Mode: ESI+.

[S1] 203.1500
strong (>30%): 203.1499 [precursor]
medium (5-30%): 144.1016 [C7H14NO2+ (loss of CH5N3)] 116.0705 [C5H10NO2+ (loss of C3H9N3)] 114.1026 [C5H12N3+ (loss of C3H7NO2)] 88.0872 [C3H10N3+] 60.0562
weak (<5%): 186.1235 [C8H16N3O2+ (loss of NH3)] 172.1078 [C7H14N3O2+ (loss of CH5N)] 158.1283 [C7H16N3O+ (loss of CH3NO)] 158.0920 [C6H12N3O2+ (loss of C2H7N)] 147.1120 [C6H15N2O2+ (loss of C2H4N2)] 133.0971 [C5H13N2O2+ (loss of C3H6N2)] 131.1289 [C5H15N4+ (loss of C3H4O2)] 130.0861 [C6H12NO2+ (loss of C2H7N3)] 128.1180 [C6H14N3+ (loss of C2H5NO2)] 115.0863 [C5H11N2O+ (loss of C3H8N2O)] 98.0965 [C6H12N+] 97.0761 84.0809 [C5H10N+] 74.0717 72.0812 [C4H10N+] 71.0607 [C3H7N2+] 70.0655 [C4H8N+] 69.0907
-> Likely formula C8H18N4O2 ([M+H]+, ion C8H19N4O2+). Likely class: Carboxylic acids and derivatives. Elutes at 52 s.

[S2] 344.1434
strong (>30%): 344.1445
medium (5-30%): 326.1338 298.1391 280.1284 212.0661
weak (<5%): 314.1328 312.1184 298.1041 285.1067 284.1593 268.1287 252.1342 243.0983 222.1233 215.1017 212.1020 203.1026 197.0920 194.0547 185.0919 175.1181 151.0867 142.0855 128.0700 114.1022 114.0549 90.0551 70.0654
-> Mass differences fit H2O to 326.1338, CH2O2 to 298.1391, CH2O2 + H2O to 280.1284, C5H7NO3 to 215.1017. Low-mass fragments fit 151.0867 C8H11N2O+, 114.0549 C5H8NO2+, 70.0654 C4H8N+. Elutes at 58 s.

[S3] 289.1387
strong (>30%): 289.1398 [precursor]
medium (5-30%): 280.2083 271.1288 [C12H19N2O5+ (loss of H2O)] 253.1179 [C12H17N2O4+ (loss of 2 H2O)] 243.1700
weak (<5%): 280.7108 271.0927 243.1344 [C11H19N2O4+ (loss of CH2O2)] 243.1144 243.0940 235.1071 [C12H15N2O3+ (loss of 3 H2O)] 227.1499 225.1581 225.0868 [C10H13N2O4+ (loss of C2H8O2)] 217.0963 [C12H13N2O2+ (loss of H8O4)] 211.1074 [C10H15N2O3+ (loss of C2H6O3)] 193.0967 [C10H13N2O2+ (loss of C2H8O4)] 175.0864 [C10H11N2O+] 146.0810 [C6H12NO3+] 144.1017 [C7H14NO2+] 143.1285 142.0859 [C7H12NO2+] 128.0702 [C6H10NO2+] 116.0706 [C5H10NO2+] 114.1027 112.0756 [C6H10NO+] 87.0444 [C4H7O2+] 70.0656 [C4H8N+]
-> Best ion formula, uncertain: C12H21N2O6+. Elutes at 59 s.

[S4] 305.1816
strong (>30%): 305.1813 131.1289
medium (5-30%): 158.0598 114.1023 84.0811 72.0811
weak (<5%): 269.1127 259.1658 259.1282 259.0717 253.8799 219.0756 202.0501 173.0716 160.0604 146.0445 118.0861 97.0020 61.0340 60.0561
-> Ranked ion formulas (unconfirmed): C12H25N4O5+ (score 0.69, explains 66%). The first would be C12H24N4O5 as [M+H]+. Assuming C12H25N4O5+: assigned ions: 259.1282 C11H19N2O5+, 158.0598 C10H8NO+, 131.1289 C5H15N4+, 114.1023 C5H12N3+, 84.0811 C5H10N+, 72.0811 C4H10N+. Elutes at 87 s.

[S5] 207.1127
strong (>30%): 207.1124 [precursor]
medium (5-30%): 122.0600 [C7H8NO+ (loss of C4H7NO)] 86.0604 [C4H8NO+]
weak (<5%): 179.0531 98.0600
-> Likely formula C11H14N2O2 ([M+H]+, ion C11H15N2O2+). Elutes at 90 s.

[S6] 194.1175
strong (>30%): 194.1171 [precursor] 162.0910 [C10H12NO+ (loss of CH4O)]
medium (5-30%): 135.0438 [C8H7O2+ (loss of C3H9N)]
weak (<5%): 176.0700 170.9725 166.0859 148.0753 148.0603 141.9700 138.0542 94.0653 58.0656 [C3H8N+]
-> Likely formula C11H15NO2 ([M+H]+, ion C11H16NO2+). Elutes at 100 s.

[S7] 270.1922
strong (>30%): 270.1918 [precursor]
medium (5-30%): 253.1651 [C12H21N4O2+ (loss of NH3)] 226.0155 221.0101 211.1436 [C11H19N2O2+ (loss of CH5N3)]
weak (<5%): 252.0854 247.9970 244.0262 229.1006 228.1709 225.1705 224.0916 202.9997 188.9248 183.1485 [C10H19N2O+ (loss of C2H5N3O)] 182.1649 159.9686 141.0741 140.0706 113.9639 112.0754 90.9479 70.0658 60.0562
-> Best ion formula, uncertain: C12H24N5O2+. Elutes at 101 s.
Possible structures for C12H23N5O2 [M+H]+ (probability): cyclo(L-Leu-Arg), CC(C)CC1NC(=O)C(CCCNC(=N)N)NC1=O: 0.34 | not listed: 0.66

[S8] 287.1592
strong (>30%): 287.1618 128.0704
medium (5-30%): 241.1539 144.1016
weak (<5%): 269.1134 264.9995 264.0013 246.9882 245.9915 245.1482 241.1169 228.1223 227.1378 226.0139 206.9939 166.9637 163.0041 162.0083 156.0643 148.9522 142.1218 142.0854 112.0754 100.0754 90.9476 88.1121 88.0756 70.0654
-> Mass differences fit CH2O2 to 241.1539. Ranked ion formulas (unconfirmed): C13H23N2O5+ (score 0.73, explains 49%). The first would be C13H22N2O5 as [M+H]+. Assuming C13H23N2O5+: assigned ions: 241.1539 C12H21N2O3+, 228.1223 C11H18NO4+, 144.1016 C7H14NO2+, 142.0854 C7H12NO2+, 128.0704 C6H10NO2+. Elutes at 103 s.

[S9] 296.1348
strong (>30%): 296.1342 [precursor] 164.0928 [C7H10N5+]
weak (<5%): 273.0157 250.0925 [C10H12N5O3+ (loss of C2H6O)]
-> Likely formula C12H17N5O4 ([M+H]+, ion C12H18N5O4+). Elutes at 112 s.
Possible structures for C12H17N5O4 [M+H]+ (probability): N6,N6-Dimethyladenosine, CN(C)c1ncnc2c1ncn2C1OC(CO)C(O)C1O: 0.46 | n6-ethyladenosine, CCNc1ncnc2c1ncn2C1OC(CO)C(O)C1O: 0.06 | not listed: 0.48

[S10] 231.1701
strong (>30%): 86.0967 [C5H12N+]
medium (5-30%): 231.1701 [precursor]
weak (<5%): 185.1645 118.0863 72.0811 69.0703
-> Tentatively H-Ile-Val-OH, CCC(C)C(N)C(=O)NC(C(=O)O)C(C)C or a related isomer (C11H22N2O3, [M+H]+). Likely class: Carboxylic acids and derivatives. Elutes at 117 s.
Possible structures for C11H22N2O3 [M+H]+ (probability): H-Ile-Val-OH, CCC(C)C(N)C(=O)NC(C(=O)O)C(C)C: 0.52 | Leucylvaline, CC(C)CC(N)C(=O)NC(C(=O)O)C(C)C: 0.06 | not listed: 0.42

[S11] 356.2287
strong (>30%): 239.1498 [C11H19N4O2+] 118.0863 [C5H12NO2+]
medium (5-30%): 356.2291 [precursor] 221.1392
weak (<5%): 309.8989 248.7574 204.1127 134.0964 68.9143 68.9111
-> Best ion formula, uncertain: C16H30N5O4+. Elutes at 134 s.

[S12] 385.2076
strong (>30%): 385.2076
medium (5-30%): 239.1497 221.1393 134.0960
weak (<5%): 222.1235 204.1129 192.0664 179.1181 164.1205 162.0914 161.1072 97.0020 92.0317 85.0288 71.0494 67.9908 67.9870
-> Mass differences fit C6H10O4 to 239.1497. Ranked ion formulas (unconfirmed): C17H29N4O6+ (score 0.68, explains 72%). The first would be C17H28N4O6 as [M+H]+. Assuming C17H29N4O6+: fragments: 239.1497 C11H19N4O2+, 222.1235 C11H16N3O2+, 221.1393 C11H17N4O+, 204.1129 C11H14N3O+, 179.1181 C10H15N2O+, 162.0914 C10H12NO+, 161.1072 C10H13N2+, 134.0960 C9H12N+, 85.0288 C4H5O2+, 71.0494 C4H7O+. Elutes at 270 s.

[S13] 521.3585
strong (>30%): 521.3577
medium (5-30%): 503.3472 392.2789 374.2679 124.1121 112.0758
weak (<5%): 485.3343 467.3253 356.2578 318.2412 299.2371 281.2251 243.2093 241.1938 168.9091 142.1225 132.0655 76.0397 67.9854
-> Mass differences fit H2O to 503.3472. Ranked ion formulas (unconfirmed): C29H49N2O6+ (score 0.72, explains 70%). The first would be C29H48N2O6 as [M+H]+. Assuming C29H49N2O6+: peaks explained: 503.3472 C29H47N2O5+, 467.3253 C29H43N2O3+, 392.2789 C23H38NO4+, 374.2679 C23H36NO3+, 356.2578 C23H34NO2+, 299.2371 C21H31O+, 281.2251 C21H29+, 241.1938 C18H25+, 142.1225 C8H16NO+, 132.0655 C5H10NO3+, 124.1121 C8H14N+, 112.0758 C6H10NO+, 76.0397 C2H6NO2+. Elutes at 312 s.

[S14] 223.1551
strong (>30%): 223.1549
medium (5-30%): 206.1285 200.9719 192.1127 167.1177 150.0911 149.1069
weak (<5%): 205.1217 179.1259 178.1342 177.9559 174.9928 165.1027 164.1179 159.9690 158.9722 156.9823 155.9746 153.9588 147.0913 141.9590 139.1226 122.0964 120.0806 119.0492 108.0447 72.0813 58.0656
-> Mass differences fit NH3 to 206.1285, CH5N to 192.1127. Low-mass fragments fit 167.1177 C9H15N2O+, 164.1179 C9H14N3+, 150.0911 C9H12NO+, 149.1069 C9H13N2+, 147.0913 C9H11N2+, 139.1226 C8H15N2+, 122.0964 C8H12N+, 120.0806 C8H10N+. Elutes at 314 s.

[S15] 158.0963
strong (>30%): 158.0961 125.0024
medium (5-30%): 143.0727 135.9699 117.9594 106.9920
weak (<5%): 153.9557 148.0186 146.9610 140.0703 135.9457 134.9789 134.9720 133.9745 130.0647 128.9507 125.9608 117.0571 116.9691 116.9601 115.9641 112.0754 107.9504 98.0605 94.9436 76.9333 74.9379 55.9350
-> Ion formula C11H12N+; adduct and structure open. May be an in-source fragment. Elutes at 318 s.

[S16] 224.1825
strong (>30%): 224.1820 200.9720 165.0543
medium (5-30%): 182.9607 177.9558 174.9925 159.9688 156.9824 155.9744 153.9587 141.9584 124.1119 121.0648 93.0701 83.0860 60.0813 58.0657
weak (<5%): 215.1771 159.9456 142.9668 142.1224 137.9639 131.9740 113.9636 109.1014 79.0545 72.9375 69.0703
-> Not annotated. Elutes at 348 s.

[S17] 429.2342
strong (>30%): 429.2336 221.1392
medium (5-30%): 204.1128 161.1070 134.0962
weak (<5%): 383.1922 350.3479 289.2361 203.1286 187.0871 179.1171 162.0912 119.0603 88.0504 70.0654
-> Low-mass fragments fit 161.1070 C10H13N2+, 134.0962 C9H12N+, 119.0603 C7H7N2+, 70.0654 C4H8N+. Ranked ion formulas (unconfirmed): C19H33N4O7+ (score 0.29, explains 86%). Elutes at 350 s.

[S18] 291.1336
strong (>30%): 206.0807 [C11H12NO3+ (loss of C4H7NO)] 98.0602 [C5H8NO+]
medium (5-30%): 291.1333 [precursor]
weak (<5%): 84.0812 [C5H10N+] 70.0654
-> Likely formula C15H18N2O4 ([M+H]+, ion C15H19N2O4+). Elutes at 352 s.

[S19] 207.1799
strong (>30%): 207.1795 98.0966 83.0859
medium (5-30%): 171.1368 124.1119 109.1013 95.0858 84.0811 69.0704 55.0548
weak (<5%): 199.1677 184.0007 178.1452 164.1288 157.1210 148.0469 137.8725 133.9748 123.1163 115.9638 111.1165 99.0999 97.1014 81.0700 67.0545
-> No confident match or formula. Elutes at 364 s.

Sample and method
Sample origin: Solanum pseudoquina
Acquired on: Q Exactive Plus
Preparation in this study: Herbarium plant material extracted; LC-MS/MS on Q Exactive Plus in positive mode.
Method: positive mode, Q Exactive Plus
Material: herbarium plant specimen
Data set: RFA Herbarium Solanum samples 2018
Tags: Solanum, Herbarium
Repository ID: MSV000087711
